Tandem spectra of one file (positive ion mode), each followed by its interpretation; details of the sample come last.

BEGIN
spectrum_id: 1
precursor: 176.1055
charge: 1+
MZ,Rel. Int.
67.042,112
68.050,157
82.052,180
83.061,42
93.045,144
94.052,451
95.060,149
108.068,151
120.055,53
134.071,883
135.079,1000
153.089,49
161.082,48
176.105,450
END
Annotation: Fragments with one fitting formula: 134.071 C7H8N3+, 120.055 C6H6N3+, 68.050 C4H6N+. RT = 1.0 min

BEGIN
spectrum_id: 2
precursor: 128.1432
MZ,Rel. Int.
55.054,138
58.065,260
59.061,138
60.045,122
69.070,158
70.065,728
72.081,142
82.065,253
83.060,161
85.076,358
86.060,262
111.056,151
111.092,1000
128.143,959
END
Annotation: Neutral losses: C4H8 to 72.081, C3H9N to 69.070. Fragments: 70.065 C4H8N+, 69.070 C5H9+, 58.065 C3H8N+. C8H18N+; most likely C8H17N as [M+H]+. No structure assigned. RT = 1.0 min

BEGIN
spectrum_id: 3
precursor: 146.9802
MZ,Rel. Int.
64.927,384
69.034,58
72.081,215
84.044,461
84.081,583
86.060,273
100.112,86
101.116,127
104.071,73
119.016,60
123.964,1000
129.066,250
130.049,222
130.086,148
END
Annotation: Reads as inorganic or metal-containing ion. A better scan would help confirm this. RT = 1.0 min

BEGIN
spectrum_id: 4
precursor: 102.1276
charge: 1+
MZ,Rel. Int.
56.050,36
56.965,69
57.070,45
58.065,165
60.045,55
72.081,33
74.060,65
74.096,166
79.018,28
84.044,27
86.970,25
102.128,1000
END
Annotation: Neutral losses: C2H4 to 74.096, C2H7N to 57.070. Peaks explained: 74.096 C4H12N+, 58.065 C3H8N+, 57.070 C4H9+. C6H16N+; most likely C6H15N as [M+H]+. No structure assigned. Likely class: Organonitrogen compounds. RT = 1.0 min.
Structure candidates for C6H15N [M+H]+, most likely first: Triethylamine, CCN(CC)CC, p=0.42; not listed, p=0.58

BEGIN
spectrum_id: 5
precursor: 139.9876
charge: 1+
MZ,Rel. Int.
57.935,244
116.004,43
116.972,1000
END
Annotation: Reads as inorganic or metal-containing ion. A better scan would help confirm this. RT = 1.1 min

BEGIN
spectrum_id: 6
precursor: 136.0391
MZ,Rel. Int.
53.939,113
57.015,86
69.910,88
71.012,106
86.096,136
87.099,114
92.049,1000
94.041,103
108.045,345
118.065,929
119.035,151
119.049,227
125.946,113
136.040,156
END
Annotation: Neutral losses: CO to 108.045, CO2 to 92.049. Peaks explained: 108.045 C6H6NO+, 92.049 C6H6N+, 71.012 C3H3O2+. Composition C7H6NO2+; not identified further. RT = 1.1 min

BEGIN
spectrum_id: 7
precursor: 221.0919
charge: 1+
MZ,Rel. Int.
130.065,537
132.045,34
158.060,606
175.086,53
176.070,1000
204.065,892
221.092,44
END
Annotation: Neutral losses: NH3 to 204.065, CH3NO to 176.070. Main product ions: 204.065 C11H10NO3+, 176.070 C10H10NO2+, 158.060 C10H8NO+, 130.065 C9H8N+. [M+H]+ of C11H12N2O3; best candidate, uncertain: Oxindolylalanine, NC(CC1C(=O)Nc2ccccc21)C(=O)O. RT = 1.1 min.
Structure candidates for C11H12N2O3 [M+H]+, most likely first: Oxindolylalanine, NC(CC1C(=O)Nc2ccccc21)C(=O)O, p=0.60; 2-amino-3-(5-hydroxy-1H-indol-4-yl)propanoic acid, NC(Cc1c(O)ccc2[nH]ccc12)C(=O)O, p=0.04; 3-(4-oxo-2,3-dihydro-1H-quinazolin-2-yl)propanoic acid, O=C(O)CCC1NC(=O)c2ccccc2N1, p=0.03; not listed, p=0.33

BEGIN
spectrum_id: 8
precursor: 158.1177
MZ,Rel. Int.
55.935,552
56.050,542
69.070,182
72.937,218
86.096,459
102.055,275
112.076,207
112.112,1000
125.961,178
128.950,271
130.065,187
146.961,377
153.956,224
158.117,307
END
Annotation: Neutral losses: CH2O2 to 112.112, C2H6O to 112.076, C4H8 to 102.055. Peaks explained: 112.112 C7H14N+, 86.096 C5H12N+, 56.050 C3H6N+. Tentative composition C8H16NO2+. RT = 1.1 min

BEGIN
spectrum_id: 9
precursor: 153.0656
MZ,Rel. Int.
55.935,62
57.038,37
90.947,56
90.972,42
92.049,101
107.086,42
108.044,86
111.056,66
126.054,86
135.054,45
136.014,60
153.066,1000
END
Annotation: Neutral losses: H2O to 135.054, HCN to 126.054, C2H2O to 111.056, CH3NO to 108.044. Assigned ions: 135.054 C7H7N2O+, 126.054 C6H8NO2+, 111.056 C5H7N2O+, 108.044 C6H6NO+, 92.049 C6H6N+. C7H9N2O2+; most likely C7H8N2O2 as [M+H]+. No structure assigned. RT = 1.1 min.
Structure candidates for C7H8N2O2 [M+H]+, most likely first: 4-acetyl-3-amino-5-methylidenepyrrol-2-one, C=C1NC(=O)C(N)=C1C(C)=O, p=0.04; 1-(4-amino-5-imino-2-methylidenefuran-3-yl)ethanone, C=C1OC(=N)C(N)=C1C(C)=O, p=0.03; (2-hydroxyphenyl)urea, NC(=O)Nc1ccccc1O, p=0.03; not listed, p=0.90

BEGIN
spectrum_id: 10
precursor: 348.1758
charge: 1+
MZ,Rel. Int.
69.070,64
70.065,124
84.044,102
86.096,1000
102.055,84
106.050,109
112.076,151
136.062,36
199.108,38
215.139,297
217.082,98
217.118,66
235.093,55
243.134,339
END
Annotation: Fragments: 243.134 C11H19N2O4+, 215.139 C10H19N2O3+, 86.096 C5H12N+. [M+H]+ of C14H25N3O7; a weak lead is Ile-Glu-Ser, CCC(C)C(N)C(=O)NC(CCC(=O)O)C(=O)NC(CO)C(=O)O or something close to it. Likely class: Polypeptides. RT = 1.1 min.
Structure candidates for C14H25N3O7 [M+H]+, most likely first: Ile-Glu-Ser, CCC(C)C(N)C(=O)NC(CCC(=O)O)C(=O)NC(CO)C(=O)O, p=0.56; Leu-Glu-Ser, CC(C)CC(N)C(=O)NC(CCC(=O)O)C(=O)NC(CO)C(=O)O, p=0.05; not listed, p=0.39

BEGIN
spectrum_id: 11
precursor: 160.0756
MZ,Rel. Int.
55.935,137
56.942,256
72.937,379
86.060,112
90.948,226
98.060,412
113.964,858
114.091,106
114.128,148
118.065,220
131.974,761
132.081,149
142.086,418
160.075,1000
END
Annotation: Neutral losses: CO to 132.081, C2H2O to 118.065. Composition C10H10NO+; not identified further. A better scan would help confirm this. Some main peaks are unassigned, so the spectrum may be mixed. RT = 1.2 min

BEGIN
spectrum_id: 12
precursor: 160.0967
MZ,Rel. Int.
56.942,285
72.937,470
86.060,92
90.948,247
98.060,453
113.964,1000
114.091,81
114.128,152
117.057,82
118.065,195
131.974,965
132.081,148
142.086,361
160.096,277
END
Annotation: Neutral losses: H2O to 142.086. Composition C7H14NO3+; not identified further. A better scan would help confirm this. Some main peaks are unassigned, so the spectrum may be mixed. RT = 1.2 min

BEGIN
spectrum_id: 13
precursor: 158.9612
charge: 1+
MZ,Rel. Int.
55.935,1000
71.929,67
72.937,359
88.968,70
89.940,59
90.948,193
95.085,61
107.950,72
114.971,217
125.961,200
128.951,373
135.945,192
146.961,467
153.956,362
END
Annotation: Reads as inorganic or metal-containing ion. RT = 1.2 min

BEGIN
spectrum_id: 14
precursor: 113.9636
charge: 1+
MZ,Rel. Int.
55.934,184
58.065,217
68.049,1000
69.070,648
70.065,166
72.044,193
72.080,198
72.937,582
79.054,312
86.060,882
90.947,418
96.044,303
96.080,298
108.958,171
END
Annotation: Reads as iron adduct ion (FeC2H4NO+). RT = 1.2 min

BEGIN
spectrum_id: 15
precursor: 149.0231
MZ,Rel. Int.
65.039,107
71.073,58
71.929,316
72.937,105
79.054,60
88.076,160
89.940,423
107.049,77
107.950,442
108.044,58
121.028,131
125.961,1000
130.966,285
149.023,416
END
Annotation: Reads as inorganic or metal-containing ion. RT = 1.2 min

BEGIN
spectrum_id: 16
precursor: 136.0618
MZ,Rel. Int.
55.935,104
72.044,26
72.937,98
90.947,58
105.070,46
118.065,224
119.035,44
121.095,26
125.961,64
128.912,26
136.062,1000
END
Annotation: Neutral losses: NH3 to 119.035. Tentative composition C5H6N5+. RT = 1.3 min

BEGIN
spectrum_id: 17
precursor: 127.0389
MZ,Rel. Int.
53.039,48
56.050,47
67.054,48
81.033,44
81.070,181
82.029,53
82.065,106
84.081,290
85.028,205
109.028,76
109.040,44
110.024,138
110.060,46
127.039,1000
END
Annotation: Neutral losses: H2O to 109.028, C2H2O to 85.028, CH2O2 to 81.033, C2H2O3 to 53.039. Fragments with one fitting formula: 109.028 C6H5O2+, 85.028 C4H5O2+, 82.029 C4H4NO+. RT = 1.3 min

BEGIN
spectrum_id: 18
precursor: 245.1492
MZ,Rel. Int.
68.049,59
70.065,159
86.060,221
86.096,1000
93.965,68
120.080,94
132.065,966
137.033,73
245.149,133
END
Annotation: Main product ions: 132.065 C5H10NO3+, 120.080 C8H10N+, 86.096 C5H12N+, 86.060 C4H8NO+, 70.065 C4H8N+, 68.049 C4H6N+. [M+H]+ of C11H20N2O4; a weak lead is CC(C)CC(N)C(=O)N1CC(O)CC1C(=O)O or something close to it. Likely class: Carboxylic acids and derivatives. RT = 1.3 min.
Structure candidates for C11H20N2O4 [M+H]+, most likely first: CC(C)CC(N)C(=O)N1CC(O)CC1C(=O)O, p=0.69; isoleucyl-hydroxyproline, CCC(C)C(N)C(=O)N1CC(O)CC1C(=O)O, p=0.13; not listed, p=0.18

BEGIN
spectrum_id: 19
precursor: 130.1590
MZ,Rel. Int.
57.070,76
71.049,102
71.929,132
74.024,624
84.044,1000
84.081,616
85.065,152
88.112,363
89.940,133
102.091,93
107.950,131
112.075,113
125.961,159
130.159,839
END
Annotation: Neutral losses: C3H6 to 88.112. Peaks explained: 88.112 C5H14N+, 57.070 C4H9+. Tentative composition C8H20N+. Some main peaks are unassigned, so the spectrum may be mixed. RT = 1.3 min

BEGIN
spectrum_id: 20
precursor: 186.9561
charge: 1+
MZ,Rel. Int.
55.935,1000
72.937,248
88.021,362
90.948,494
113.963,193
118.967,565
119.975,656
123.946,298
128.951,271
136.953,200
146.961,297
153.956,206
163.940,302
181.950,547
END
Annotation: Reads as inorganic or metal-containing ion. RT = 1.3 min

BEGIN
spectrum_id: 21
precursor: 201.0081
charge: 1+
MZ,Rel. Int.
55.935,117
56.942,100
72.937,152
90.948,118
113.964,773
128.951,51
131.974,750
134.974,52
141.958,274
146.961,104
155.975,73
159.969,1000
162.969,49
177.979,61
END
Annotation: Reads as inorganic or metal-containing ion. RT = 1.5 min

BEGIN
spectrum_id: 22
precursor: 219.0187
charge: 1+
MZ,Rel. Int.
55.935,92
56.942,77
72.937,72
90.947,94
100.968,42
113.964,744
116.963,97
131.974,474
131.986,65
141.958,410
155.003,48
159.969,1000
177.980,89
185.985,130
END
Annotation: Reads as inorganic or metal-containing ion. RT = 1.5 min

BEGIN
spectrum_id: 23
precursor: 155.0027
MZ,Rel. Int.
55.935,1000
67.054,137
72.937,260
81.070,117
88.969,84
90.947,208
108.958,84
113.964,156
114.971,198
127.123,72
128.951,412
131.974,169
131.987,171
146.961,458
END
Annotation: Reads as inorganic or metal-containing ion. RT = 1.5 min

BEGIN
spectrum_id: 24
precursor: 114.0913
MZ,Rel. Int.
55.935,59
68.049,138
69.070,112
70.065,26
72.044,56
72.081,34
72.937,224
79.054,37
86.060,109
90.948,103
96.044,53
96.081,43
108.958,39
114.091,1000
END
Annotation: Neutral losses: C2H4 to 86.060, C3H6 to 72.044, CH3NO to 69.070, C2H6O to 68.049. Assigned ions: 96.081 C6H10N+, 86.060 C4H8NO+, 79.054 C6H7+, 72.044 C3H6NO+, 69.070 C5H9+, 68.049 C4H6N+. C6H12NO+; most likely C6H11NO as [M+H]+. No structure assigned. RT = 1.5 min.
Structure candidates for C6H11NO [M+H]+, most likely first: Caprolactam, OC1=NCCCCC1, p=0.42; cyclopentanecarboxamide, NC(=O)C1CCCC1, p=0.03; 2-hydroxyhexanenitrile, CCCCC(O)C#N, p=0.03; not listed, p=0.52

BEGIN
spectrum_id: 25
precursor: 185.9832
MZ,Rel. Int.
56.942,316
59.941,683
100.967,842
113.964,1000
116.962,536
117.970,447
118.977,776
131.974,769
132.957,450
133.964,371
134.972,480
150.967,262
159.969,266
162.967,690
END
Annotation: Reads as inorganic or metal-containing ion. RT = 1.6 min

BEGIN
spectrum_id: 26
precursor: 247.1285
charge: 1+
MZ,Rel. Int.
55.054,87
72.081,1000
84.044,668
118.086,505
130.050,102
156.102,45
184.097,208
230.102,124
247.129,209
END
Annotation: Neutral losses: NH3 to 230.102, C5H7NO3 to 118.086. Peaks explained: 84.044 C4H6NO+, 72.081 C4H10N+. [M+H]+ of C10H18N2O5, probably gamma-glutamylvaline, CC(C)C(NC(=O)CCC(N)C(=O)O)C(=O)O. RT = 1.6 min.
Structure candidates for C10H18N2O5 [M+H]+, most likely first: gamma-glutamylvaline, CC(C)C(NC(=O)CCC(N)C(=O)O)C(=O)O, p=0.71; 2-amino-5-[[(1S)-1-carboxybutyl]amino]-5-oxopentanoic acid, CCCC(NC(=O)CCC(N)C(=O)O)C(=O)O, p=0.04; not listed, p=0.25

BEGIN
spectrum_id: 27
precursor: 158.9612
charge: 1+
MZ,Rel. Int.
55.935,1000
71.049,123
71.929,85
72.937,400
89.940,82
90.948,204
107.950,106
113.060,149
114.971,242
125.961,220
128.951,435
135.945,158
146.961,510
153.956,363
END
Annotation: Reads as inorganic or metal-containing ion. RT = 1.6 min

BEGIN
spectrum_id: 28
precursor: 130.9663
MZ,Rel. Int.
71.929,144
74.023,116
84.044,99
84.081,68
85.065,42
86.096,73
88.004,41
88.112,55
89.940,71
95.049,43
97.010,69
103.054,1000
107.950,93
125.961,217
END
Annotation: Reads as iron adduct ion (FeC2H5NO2+). RT = 1.7 min

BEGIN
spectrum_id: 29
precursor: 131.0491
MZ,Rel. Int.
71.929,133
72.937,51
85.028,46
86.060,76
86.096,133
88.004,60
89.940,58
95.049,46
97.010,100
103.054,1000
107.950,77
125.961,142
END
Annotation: Neutral losses: CO to 103.054. Fragments with one fitting formula: 103.054 C8H7+. RT = 1.7 min

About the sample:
Organism or sample type: Mus musculus
Acquired on: Q Exactive
Preparation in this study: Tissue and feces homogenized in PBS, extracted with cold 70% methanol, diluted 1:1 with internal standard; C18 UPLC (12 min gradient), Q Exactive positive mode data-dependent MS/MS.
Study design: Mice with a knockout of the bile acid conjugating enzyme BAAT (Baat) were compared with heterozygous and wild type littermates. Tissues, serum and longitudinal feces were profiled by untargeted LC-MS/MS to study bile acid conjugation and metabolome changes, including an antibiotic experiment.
Material: blood serum
Extract: 70% methanol
Genotype: wild type
Dataset: BAAT knockout mouse metabolome
Tags: Mouse, bile acid, BAAT
Accession: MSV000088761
